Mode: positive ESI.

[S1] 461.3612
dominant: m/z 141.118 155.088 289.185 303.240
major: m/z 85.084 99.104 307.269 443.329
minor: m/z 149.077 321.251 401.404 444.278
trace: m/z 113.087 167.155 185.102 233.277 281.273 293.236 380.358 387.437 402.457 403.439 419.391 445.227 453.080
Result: Best ion formula, uncertain: C29H49O4+. A better scan would help confirm this. Much of the strong signal is not assigned to this ion. RT = 74.1 min

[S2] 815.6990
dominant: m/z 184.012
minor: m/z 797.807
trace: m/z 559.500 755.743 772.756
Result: Best ion formula, uncertain: C47H96N2O6P+. This ion alone may not settle the call. RT = 83.7 min

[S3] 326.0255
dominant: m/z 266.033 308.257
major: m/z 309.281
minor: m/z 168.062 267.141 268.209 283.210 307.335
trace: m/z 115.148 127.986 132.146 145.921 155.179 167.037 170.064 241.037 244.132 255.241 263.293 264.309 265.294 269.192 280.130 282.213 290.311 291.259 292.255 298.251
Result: Small ions: 115.148 C8H19+. RT = 74.9 min

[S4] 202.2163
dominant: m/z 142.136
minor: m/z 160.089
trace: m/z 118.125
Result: Best ion formula, uncertain: C12H28NO+. (p = 0.82). RT = 81.3 min

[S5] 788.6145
dominant: m/z 184.000 [C3H7NO6P+]
minor: m/z 729.666
trace: m/z 184.949 [C2H2O8P+] 770.789 771.779
Result: Likely formula C44H86NO8P ([M+H]+, ion C44H87NO8P+). Class: Glycerophospholipids. (p = 0.71). RT = 74.5 min

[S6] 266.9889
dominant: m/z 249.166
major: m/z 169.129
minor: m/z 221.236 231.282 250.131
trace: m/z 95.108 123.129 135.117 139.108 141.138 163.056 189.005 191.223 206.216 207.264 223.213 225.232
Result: Likely inorganic or metal-containing ion. A better scan would help confirm this. (p = 0.78). RT = 74.2 min

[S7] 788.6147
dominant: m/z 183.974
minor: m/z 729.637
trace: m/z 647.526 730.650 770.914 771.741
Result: Best ion formula, uncertain: C44H87NO8P+. Much of the strong signal is not assigned to this ion. RT = 82.8 min

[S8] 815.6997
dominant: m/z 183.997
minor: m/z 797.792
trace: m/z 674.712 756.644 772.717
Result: Best ion formula, uncertain: C47H96N2O6P+. This ion alone may not settle the call. Much of the strong signal is not assigned to this ion. RT = 82.6 min

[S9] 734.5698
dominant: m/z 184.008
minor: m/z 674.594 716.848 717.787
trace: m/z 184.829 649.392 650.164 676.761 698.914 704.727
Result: Best ion formula, uncertain: C40H81NO8P+. RT = 85.1 min

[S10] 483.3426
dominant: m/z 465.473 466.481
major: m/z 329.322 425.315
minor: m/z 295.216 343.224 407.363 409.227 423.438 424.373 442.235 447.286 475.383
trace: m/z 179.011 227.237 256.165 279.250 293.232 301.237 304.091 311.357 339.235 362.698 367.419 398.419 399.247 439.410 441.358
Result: Best ion formula, uncertain: C29H48NaO4+. This ion alone may not settle the call. Much of the strong signal is not assigned to this ion. RT = 81.7 min

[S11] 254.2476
dominant: m/z 236.236 [C16H30N+ loss of H2O]
major: m/z 237.232
minor: m/z 100.135 169.203 195.219
trace: m/z 114.007 154.188 157.970 159.125 165.036 180.027 187.120 196.250 198.199 210.255 211.182 213.162 218.171 223.190
Result: Best ion formula, uncertain: C16H32NO+. (p = 0.78). RT = 84.7 min

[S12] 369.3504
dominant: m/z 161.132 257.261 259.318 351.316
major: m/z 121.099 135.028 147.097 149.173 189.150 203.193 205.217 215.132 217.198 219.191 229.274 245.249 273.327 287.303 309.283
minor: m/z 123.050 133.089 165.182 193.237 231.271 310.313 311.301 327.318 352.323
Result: Ion formula C27H45+; adduct and structure open. A better scan would help confirm this. Much of the strong signal is not assigned to this ion. RT = 75.0 min

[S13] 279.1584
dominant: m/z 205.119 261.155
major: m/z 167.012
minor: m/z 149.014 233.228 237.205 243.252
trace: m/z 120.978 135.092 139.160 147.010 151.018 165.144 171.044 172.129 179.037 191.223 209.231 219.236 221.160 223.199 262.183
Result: Best ion formula, uncertain: C16H23O4+. Much of the strong signal is not assigned to this ion. RT = 74.4 min

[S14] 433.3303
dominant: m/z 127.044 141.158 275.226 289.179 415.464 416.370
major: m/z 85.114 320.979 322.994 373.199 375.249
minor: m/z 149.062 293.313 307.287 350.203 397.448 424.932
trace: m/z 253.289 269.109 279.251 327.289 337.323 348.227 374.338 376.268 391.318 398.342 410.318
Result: Best ion formula, uncertain: C27H45O4+. Much of the strong signal is not assigned to this ion. RT = 83.9 min

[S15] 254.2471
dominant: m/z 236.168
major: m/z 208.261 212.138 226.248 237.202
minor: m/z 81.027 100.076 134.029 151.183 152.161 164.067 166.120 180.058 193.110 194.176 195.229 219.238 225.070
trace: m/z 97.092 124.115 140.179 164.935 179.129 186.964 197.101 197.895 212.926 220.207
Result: Best ion formula, uncertain: C16H32NO+. Much of the strong signal is not assigned to this ion. RT = 85.7 min

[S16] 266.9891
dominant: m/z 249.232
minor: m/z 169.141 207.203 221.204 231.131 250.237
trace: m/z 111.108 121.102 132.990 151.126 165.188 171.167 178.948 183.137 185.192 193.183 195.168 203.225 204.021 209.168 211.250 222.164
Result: Likely inorganic or metal-containing ion. A better scan would help confirm this. (p = 0.78). RT = 78.3 min

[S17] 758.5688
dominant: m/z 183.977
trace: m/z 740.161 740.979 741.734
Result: Best ion formula, uncertain: C42H81NO8P+. (p = 0.57). RT = 81.1 min

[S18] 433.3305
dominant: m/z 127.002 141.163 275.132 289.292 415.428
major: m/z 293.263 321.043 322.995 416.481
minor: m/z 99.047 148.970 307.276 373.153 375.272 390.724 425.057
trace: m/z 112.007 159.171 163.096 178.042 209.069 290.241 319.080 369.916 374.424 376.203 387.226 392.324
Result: Best ion formula, uncertain: C27H45O4+. Much of the strong signal is not assigned to this ion. RT = 81.3 min

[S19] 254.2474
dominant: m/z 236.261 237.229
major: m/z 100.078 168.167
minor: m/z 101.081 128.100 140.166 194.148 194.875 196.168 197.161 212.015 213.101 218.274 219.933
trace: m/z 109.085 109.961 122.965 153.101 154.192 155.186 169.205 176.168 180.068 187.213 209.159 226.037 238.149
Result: Best ion formula, uncertain: C16H32NO+. Much of the strong signal is not assigned to this ion. RT = 82.3 min

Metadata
Sample origin: Papio anubis
Acquired on: LTQ Orbitrap Velos (Thermo Scientific)
Preparation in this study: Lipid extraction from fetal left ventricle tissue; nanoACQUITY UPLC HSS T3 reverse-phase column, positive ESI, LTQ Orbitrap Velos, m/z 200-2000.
This injection: material: fetal cardiac tissue
Dataset: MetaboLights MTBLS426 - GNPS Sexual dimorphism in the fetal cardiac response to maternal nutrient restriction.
